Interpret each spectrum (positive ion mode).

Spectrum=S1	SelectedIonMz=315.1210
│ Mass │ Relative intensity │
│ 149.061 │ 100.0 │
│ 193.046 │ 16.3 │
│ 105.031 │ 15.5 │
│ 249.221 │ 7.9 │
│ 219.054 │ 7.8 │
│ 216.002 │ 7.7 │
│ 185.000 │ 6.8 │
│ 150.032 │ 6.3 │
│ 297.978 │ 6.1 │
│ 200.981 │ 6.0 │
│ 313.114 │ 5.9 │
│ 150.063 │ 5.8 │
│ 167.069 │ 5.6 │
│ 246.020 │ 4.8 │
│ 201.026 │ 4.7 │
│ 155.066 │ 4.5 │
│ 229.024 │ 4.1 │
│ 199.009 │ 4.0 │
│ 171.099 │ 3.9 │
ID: Likely Diethylene glycol dibenzoate, O=C(OCCOCCOC(=O)c1ccccc1)c1ccccc1 (C18H18O5, [M+H]+). Retention time: 47 s.
Chance of each structure for C18H18O5 [M+H]+: 0.76 Diethylene glycol dibenzoate, O=C(OCCOCCOC(=O)c1ccccc1)c1ccccc1 | 0.24 other
Annotated peaks: 149.061 C9H9O2+ loss of C9H10O3 | 167.069 C9H11O3+ loss of C9H8O2

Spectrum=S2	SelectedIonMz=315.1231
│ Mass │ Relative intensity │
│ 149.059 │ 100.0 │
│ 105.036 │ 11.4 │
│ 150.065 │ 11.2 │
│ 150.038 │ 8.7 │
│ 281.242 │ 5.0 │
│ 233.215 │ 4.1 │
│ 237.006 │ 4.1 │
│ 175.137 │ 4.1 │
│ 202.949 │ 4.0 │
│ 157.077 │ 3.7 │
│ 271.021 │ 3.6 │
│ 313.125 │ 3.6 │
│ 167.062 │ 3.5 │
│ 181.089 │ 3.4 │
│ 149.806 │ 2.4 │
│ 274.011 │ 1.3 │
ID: Likely Diethylene glycol dibenzoate, O=C(OCCOCCOC(=O)c1ccccc1)c1ccccc1 (C18H18O5, [M+H]+). A better scan would help confirm this. Retention time: 49 s.
Chance of each structure for C18H18O5 [M+H]+: 0.87 Diethylene glycol dibenzoate, O=C(OCCOCCOC(=O)c1ccccc1)c1ccccc1 | 0.13 other
Annotated peaks: 149.059 C9H9O2+ loss of C9H10O3

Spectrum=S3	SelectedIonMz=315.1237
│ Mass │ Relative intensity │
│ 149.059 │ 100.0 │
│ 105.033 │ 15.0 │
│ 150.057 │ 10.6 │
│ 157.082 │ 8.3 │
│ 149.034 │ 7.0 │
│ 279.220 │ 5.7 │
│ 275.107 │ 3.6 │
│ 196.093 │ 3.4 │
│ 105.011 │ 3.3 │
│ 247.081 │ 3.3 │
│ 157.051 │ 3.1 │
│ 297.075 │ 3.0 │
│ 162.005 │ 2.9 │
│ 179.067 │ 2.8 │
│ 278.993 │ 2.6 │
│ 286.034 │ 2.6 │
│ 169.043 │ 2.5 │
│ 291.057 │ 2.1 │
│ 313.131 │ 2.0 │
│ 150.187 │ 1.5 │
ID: Tentatively Diethylene glycol dibenzoate, O=C(OCCOCCOC(=O)c1ccccc1)c1ccccc1 (C18H18O5, [M+H]+). A better scan would help confirm this. Retention time: 50 s.
Chance of each structure for C18H18O5 [M+H]+: 0.52 Diethylene glycol dibenzoate, O=C(OCCOCCOC(=O)c1ccccc1)c1ccccc1 | 0.48 other
Annotated peaks: 105.033 C7H5O+ | 149.059 C9H9O2+ loss of C9H10O3

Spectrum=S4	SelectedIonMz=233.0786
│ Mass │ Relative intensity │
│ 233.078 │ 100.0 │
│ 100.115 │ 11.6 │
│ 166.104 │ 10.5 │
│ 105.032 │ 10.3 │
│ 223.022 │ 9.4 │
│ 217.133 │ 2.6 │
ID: Ion formula C11H14NaO4+; adduct and structure open. This ion alone may not settle the call. Retention time: 52 s.

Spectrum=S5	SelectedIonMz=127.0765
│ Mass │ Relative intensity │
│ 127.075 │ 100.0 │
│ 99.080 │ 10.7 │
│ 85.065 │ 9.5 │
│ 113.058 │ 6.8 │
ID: Best ion formula, uncertain: C7H11O2+. A better scan would help confirm this. Retention time: 52 s.
Chance of each structure for C7H10O2 [M+H]+: 0.14 5-methylhex-4-ene-2,3-dione, CC(=O)C(=O)C=C(C)C | 0.05 2-methyl-5-oxohex-2-enal, CC(=O)CC=C(C)C=O | 0.04 CC1CC(C)C(=O)C1=O | 0.03 1-(1-methylcyclopropyl)propane-1,2-dione, CC(=O)C(=O)C1(C)CC1 | 0.74 other
Annotated peaks: 85.065 C5H9O+ loss of C2H2O | 99.080 C6H11O+ loss of CO | 127.075 precursor

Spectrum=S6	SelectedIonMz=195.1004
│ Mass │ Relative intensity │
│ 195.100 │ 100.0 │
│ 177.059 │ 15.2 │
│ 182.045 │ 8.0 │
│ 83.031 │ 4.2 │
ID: Best ion formula, uncertain: C11H15O3+. A better scan would help confirm this. Retention time: 53 s.

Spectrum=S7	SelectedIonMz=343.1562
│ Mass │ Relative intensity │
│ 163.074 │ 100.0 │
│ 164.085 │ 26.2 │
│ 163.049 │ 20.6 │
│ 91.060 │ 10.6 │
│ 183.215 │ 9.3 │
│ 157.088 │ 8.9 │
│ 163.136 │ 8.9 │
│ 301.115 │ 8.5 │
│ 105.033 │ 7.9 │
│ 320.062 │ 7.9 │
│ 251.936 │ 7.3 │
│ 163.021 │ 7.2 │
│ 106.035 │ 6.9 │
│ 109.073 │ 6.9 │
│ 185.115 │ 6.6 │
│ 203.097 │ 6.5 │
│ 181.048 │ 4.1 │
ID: Likely Di(propylene glycol) dibenzoate, CC(COCC(C)OC(=O)c1ccccc1)OC(=O)c1ccccc1 (C20H22O5, [M+H]+). A better scan would help confirm this. Retention time: 53 s.
Chance of each structure for C20H22O5 [M+H]+: 0.75 Di(propylene glycol) dibenzoate, CC(COCC(C)OC(=O)c1ccccc1)OC(=O)c1ccccc1 | 0.06 3-(3-benzoyloxypropoxy)propyl benzoate, O=C(OCCCOCCCOC(=O)c1ccccc1)c1ccccc1 | 0.05 2-(2-benzoyloxypropoxy)propyl benzoate, CC(COC(=O)c1ccccc1)OCC(C)OC(=O)c1ccccc1 | 0.14 other
Annotated peaks: 105.033 C7H5O+ benzoyl | 163.074 C10H11O2+ loss of C10H12O3 | 181.048 C9H9O4+ loss of C11H14O

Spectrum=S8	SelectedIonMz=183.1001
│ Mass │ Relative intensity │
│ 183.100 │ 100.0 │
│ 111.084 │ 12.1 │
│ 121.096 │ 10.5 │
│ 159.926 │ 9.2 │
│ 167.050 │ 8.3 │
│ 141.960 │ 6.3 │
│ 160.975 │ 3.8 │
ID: Best ion formula, uncertain: C10H15O3+. A better scan would help confirm this. Retention time: 73 s.

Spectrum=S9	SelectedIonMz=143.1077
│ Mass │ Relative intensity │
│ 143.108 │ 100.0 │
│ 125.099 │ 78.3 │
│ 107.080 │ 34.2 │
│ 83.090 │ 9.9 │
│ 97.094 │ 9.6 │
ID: Ion formula C8H15O2+; adduct and structure open. A better scan would help confirm this. Retention time: 77 s.

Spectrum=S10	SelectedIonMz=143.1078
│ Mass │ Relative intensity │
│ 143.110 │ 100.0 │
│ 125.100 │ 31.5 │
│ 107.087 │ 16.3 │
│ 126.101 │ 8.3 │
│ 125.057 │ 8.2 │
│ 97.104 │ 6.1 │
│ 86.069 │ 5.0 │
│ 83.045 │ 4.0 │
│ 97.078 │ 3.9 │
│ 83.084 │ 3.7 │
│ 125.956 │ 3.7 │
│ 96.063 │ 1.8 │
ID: Losses from the precursor: 2 H2O to 107.087, CH2O2 to 97.104. Retention time: 80 s.

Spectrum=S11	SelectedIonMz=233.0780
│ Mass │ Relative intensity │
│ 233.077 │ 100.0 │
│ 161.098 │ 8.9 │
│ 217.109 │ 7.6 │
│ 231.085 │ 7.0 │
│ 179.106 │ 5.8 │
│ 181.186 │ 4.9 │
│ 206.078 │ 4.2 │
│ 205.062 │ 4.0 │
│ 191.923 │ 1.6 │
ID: Ion formula C11H14NaO4+; adduct and structure open. This ion alone may not settle the call. Retention time: 81 s.

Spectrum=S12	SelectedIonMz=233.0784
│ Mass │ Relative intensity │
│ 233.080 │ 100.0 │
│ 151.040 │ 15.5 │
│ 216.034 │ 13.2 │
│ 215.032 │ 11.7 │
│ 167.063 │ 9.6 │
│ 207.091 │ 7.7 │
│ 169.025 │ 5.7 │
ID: Best ion formula, uncertain: C11H14NaO4+. This ion alone may not settle the call. Retention time: 82 s.

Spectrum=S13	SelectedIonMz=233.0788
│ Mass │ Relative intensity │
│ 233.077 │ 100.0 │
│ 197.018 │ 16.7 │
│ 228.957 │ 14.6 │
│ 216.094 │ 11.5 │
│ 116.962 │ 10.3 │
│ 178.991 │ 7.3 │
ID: Best ion formula, uncertain: C11H14NaO4+. This ion alone may not settle the call. Retention time: 87 s.

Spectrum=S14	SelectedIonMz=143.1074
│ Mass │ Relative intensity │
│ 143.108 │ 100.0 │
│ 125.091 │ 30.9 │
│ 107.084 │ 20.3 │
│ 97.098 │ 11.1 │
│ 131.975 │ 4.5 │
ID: Ion formula C8H15O2+; adduct and structure open. A better scan would help confirm this. Retention time: 94 s.

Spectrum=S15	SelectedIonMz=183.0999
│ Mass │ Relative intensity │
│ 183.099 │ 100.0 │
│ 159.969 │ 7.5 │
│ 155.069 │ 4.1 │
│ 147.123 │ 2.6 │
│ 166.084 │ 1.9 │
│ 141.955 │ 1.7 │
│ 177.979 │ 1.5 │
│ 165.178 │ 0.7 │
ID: Reads as inorganic or metal-containing ion. A better scan would help confirm this. Retention time: 95 s.

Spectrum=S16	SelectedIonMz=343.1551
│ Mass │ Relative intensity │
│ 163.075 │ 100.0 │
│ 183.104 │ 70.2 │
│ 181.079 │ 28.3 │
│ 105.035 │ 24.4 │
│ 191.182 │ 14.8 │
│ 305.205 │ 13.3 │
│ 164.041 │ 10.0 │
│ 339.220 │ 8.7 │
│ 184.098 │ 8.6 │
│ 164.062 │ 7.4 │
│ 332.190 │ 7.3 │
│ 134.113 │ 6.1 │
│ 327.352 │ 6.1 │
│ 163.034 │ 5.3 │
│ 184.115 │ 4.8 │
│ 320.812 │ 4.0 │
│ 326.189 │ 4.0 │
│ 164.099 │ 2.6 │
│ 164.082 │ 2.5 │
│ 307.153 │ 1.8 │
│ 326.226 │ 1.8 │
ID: [M+H]+ of C20H22O5; a weak lead is Di(propylene glycol) dibenzoate, CC(COCC(C)OC(=O)c1ccccc1)OC(=O)c1ccccc1 or something close to it. Retention time: 95 s.
Chance of each structure for C20H22O5 [M+H]+: 0.30 Di(propylene glycol) dibenzoate, CC(COCC(C)OC(=O)c1ccccc1)OC(=O)c1ccccc1 | 0.20 2-(2-benzoyloxypropoxy)propyl benzoate, CC(COC(=O)c1ccccc1)OCC(C)OC(=O)c1ccccc1 | 0.10 3-(3-benzoyloxypropoxy)propyl benzoate, O=C(OCCCOCCCOC(=O)c1ccccc1)c1ccccc1 | 0.04 3-(2-benzoyloxypropoxy)propyl benzoate, CC(COCCCOC(=O)c1ccccc1)OC(=O)c1ccccc1 | 0.36 other
Annotated peaks: 105.035 C7H5O+ | 163.075 C10H11O2+ loss of C10H12O3 | 183.104 C10H15O3+ loss of C10H8O2

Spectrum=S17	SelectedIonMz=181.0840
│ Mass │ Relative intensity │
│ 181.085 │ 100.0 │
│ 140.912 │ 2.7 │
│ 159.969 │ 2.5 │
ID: Best ion formula, uncertain: C10H13O3+. A better scan would help confirm this. Retention time: 96 s.

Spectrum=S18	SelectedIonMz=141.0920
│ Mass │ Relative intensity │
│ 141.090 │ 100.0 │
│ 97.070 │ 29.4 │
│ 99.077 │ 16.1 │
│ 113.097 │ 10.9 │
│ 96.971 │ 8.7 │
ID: Ion formula C8H13O2+; adduct and structure open. A better scan would help confirm this. Retention time: 99 s.

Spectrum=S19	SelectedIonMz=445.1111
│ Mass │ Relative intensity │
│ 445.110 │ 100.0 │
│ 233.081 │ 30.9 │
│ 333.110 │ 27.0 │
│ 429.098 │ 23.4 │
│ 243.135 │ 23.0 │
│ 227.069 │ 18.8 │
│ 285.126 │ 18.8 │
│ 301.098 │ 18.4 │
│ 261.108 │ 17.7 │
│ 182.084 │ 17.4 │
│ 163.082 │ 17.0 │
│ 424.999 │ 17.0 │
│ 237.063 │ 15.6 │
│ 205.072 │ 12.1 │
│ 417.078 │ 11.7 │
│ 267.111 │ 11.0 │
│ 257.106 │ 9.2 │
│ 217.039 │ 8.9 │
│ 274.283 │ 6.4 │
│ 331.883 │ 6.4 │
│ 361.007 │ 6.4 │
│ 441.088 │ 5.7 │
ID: Ion formula C20H22NaO10+; adduct and structure open. This ion alone may not settle the call. Retention time: 112 s.

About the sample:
Organism: Homo sapiens
Instrument: maXis
Treatment: decomposition of donor body outdoors
Method: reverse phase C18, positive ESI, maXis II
Clinical group: deceased
Material: skin swab
Extract: 80% methanol
Project: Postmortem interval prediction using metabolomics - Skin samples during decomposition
